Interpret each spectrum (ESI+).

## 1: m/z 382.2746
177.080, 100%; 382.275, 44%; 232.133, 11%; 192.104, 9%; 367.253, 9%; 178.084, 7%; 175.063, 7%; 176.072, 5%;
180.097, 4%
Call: Best ion formula, uncertain: C25H36NO2+. Estimated probability 0.71. Retention time: 338 s.
Annotated peaks: 177.080 C10H11NO2+•; 232.133 C14H18NO2+; 382.275 C25H36NO2+ precursor

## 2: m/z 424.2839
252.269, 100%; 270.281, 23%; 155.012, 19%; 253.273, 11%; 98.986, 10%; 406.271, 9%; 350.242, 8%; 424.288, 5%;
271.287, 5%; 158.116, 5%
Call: C20H43NO6P+; most likely C20H42NO6P as [M+H]+. No structure assigned. Estimated probability 0.88. Retention time: 374 s.
Annotated peaks: 252.269 C17H34N+; 270.281 C17H36NO+; 406.271 C20H41NO5P+ loss of H2O

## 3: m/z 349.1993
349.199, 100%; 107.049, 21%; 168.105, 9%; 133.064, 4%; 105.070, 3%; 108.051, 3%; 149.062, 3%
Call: Fragments with one fitting formula: 107.049 C7H7O+, 105.070 C8H9+. Retention time: 377 s.

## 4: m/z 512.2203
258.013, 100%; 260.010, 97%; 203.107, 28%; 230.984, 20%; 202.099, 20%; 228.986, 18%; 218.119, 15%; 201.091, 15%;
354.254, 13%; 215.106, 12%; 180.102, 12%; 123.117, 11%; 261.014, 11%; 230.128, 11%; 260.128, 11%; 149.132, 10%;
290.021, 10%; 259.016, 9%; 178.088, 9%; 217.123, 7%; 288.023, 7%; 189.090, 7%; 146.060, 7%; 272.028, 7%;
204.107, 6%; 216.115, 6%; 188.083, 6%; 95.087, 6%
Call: Fragments with one fitting formula: 149.132 C11H17+, 123.117 C9H15+. Retention time: 394 s.

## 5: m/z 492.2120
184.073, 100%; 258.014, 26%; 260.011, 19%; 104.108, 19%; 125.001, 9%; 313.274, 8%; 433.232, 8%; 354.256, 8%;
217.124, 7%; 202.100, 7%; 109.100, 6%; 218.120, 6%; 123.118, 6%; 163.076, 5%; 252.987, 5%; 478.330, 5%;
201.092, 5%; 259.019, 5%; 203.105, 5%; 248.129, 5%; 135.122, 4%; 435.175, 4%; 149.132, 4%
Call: Fragments with one fitting formula: 123.118 C9H15+, 104.108 C5H14NO+. Possible markers: 104.108 (choline). Retention time: 396 s.

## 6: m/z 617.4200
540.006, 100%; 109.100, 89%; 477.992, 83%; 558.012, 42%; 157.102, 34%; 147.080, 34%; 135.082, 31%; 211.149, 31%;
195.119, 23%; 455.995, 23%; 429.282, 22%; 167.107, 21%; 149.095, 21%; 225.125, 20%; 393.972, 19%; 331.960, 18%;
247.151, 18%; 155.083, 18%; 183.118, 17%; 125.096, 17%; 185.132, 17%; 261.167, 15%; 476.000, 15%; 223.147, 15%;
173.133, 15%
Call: Composition C40H57O5+; not identified further. A better scan would help confirm this. Retention time: 455 s.

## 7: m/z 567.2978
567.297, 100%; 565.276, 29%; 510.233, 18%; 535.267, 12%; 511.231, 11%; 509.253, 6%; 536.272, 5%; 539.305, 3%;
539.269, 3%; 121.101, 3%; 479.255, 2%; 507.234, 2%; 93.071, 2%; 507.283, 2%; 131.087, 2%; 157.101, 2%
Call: Mass differences fit C2H4 to 539.269. Fragments with one fitting formula: 157.101 C12H13+, 121.101 C9H13+. Retention time: 519 s.

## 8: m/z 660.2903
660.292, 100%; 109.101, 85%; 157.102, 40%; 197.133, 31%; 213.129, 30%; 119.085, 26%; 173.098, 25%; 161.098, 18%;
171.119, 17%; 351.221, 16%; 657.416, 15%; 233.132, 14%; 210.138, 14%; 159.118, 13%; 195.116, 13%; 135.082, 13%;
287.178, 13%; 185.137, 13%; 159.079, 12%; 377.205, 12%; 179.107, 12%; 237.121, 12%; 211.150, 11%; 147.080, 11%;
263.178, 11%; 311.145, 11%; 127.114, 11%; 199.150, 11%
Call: Fragments with one fitting formula: 157.102 C12H13+, 119.085 C9H11+, 109.101 C8H13+. Retention time: 519 s.

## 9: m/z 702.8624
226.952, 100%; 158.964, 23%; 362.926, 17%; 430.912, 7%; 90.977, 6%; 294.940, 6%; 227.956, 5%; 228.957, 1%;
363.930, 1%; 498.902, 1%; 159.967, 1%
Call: Reads as salt cluster ion (C7H14O21P2Na9+). A better scan would help confirm this. Estimated probability 0.79. Retention time: 741 s.

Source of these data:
Sample origin: Kyphosus
Acquired on: maXis
Material: gut digesta
Gut section: hindgut 3
Method: polar C18, ESI positive, DDA, maXis HD
Extract: 50% MeOH/H2O
Data set: Fishgut Samples from Kona June 2019
MassIVE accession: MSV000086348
